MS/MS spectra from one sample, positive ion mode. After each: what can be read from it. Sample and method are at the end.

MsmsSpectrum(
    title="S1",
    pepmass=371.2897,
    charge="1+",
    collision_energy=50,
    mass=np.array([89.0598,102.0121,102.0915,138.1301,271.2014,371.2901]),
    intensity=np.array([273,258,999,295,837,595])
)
Best ion formula, uncertain: C20H39N2O4+. Retention time: 59 s.
Peaks:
  102.0915 = C5H12NO+
  271.2014 = C14H27N2O3+
  371.2901 = precursor

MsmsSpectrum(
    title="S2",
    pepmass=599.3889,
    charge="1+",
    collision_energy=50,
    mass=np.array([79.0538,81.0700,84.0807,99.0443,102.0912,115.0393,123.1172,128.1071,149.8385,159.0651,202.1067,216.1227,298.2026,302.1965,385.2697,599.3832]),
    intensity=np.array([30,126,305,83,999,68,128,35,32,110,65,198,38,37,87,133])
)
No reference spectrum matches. Tentative formulas, best first: C31H55N2O9+ (score 0.84, explains 93%). If C31H55N2O9+: peaks explained: 385.2697 C20H37N2O5+, 216.1227 C10H18NO4+, 202.1067 C9H16NO4+, 159.0651 C7H11O4+, 123.1172 C9H15+, 115.0393 C5H7O3+, 102.0912 C5H12NO+, 99.0443 C5H7O2+, 84.0807 C5H10N+, 81.0700 C6H9+. Retention time: 59 s.

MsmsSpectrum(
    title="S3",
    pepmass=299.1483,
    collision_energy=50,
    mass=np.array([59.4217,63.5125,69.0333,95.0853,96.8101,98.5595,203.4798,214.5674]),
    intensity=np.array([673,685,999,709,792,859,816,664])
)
Ion formula C15H23O6+; adduct and structure open. Another ion of the same compound would help confirm this. Some main peaks are unassigned, so the spectrum may be mixed. Retention time: 59 s.

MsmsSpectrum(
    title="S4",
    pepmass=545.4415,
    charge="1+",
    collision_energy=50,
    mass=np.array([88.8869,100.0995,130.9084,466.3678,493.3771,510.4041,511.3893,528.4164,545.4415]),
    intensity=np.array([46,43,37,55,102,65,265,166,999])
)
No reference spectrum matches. Tentative formulas, best first: C32H57N4O3+ (score 0.81, explains 47%). The first would be C32H56N4O3 as [M+H]+. If C32H57N4O3+: main product ions: 528.4164 C32H54N3O3+, 510.4041 C32H52N3O2+, 466.3678 C31H48NO2+. Neutral losses: NH3 to 528.4164, H2O + NH3 to 510.4041. Retention time: 60 s.

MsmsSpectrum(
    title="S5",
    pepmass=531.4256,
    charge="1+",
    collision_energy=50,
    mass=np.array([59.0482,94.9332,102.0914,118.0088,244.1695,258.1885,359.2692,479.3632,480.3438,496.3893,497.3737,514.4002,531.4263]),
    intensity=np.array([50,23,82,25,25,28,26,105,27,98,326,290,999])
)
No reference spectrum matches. Tentative formulas, best first: C31H55N4O3+ (score 0.85, explains 52%). The first would be C31H54N4O3 as [M+H]+. If C31H55N4O3+: fragments: 514.4002 C31H52N3O3+, 496.3893 C31H50N3O2+, 359.2692 C22H35N2O2+, 244.1695 C16H22NO+, 102.0914 C5H12NO+. Neutral losses: NH3 to 514.4002, H2O + NH3 to 496.3893. Retention time: 59 s.

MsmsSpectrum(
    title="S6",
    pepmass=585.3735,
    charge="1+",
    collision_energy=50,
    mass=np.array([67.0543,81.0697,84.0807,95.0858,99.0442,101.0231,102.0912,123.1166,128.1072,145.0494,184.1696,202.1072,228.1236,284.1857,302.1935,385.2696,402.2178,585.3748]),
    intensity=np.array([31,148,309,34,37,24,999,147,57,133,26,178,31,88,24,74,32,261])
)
Best ion formula, uncertain: C30H53N2O9+. Retention time: 59 s.
Chance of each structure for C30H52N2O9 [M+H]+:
  CC1(C)CC(OC(=O)CCC(=O)OC2CC(C)(C)N(CCOC(=O)CCC(=O)O)C(C)(C)C2)CC(C)(C)N1CCO (in silico) (10%)
  something else (90%)
Peaks:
  81.0697 = C6H9+
  84.0807 = C5H10N+
  102.0912 = C5H12NO+
  123.1166 = C9H15+
  128.1072 = C7H14NO+
  145.0494 = C6H9O4+
  202.1072 = C9H16NO4+
  284.1857 = C15H26NO4+
  385.2696 = C20H37N2O5+
  585.3748 = precursor

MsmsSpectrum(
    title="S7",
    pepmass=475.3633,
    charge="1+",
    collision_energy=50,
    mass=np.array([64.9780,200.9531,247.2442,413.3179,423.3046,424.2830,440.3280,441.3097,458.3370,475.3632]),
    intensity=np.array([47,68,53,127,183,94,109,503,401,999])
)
Best ion formula, uncertain: C27H47N4O3+. Retention time: 59 s.

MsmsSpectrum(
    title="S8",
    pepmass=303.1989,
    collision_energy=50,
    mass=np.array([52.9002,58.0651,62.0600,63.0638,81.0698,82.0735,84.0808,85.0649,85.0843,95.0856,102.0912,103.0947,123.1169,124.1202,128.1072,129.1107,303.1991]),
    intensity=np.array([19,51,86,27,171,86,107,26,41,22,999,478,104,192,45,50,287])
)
[M+H]+ of C15H27NO5; best candidate, uncertain: CC1(C)CC(OC(=O)CCC(=O)O)CC(C)(C)N1CCO. What was isolated is the M+1 isotope of that ion. Retention time: 59 s.

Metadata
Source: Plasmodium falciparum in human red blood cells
Mass spectrometer: Thermo Orbitrap Exploris 240
Material: red blood cells
Treatment: vehicle (DMSO)
Strain: PfD7-GFP
Time: 8 h
Health: infected
Sample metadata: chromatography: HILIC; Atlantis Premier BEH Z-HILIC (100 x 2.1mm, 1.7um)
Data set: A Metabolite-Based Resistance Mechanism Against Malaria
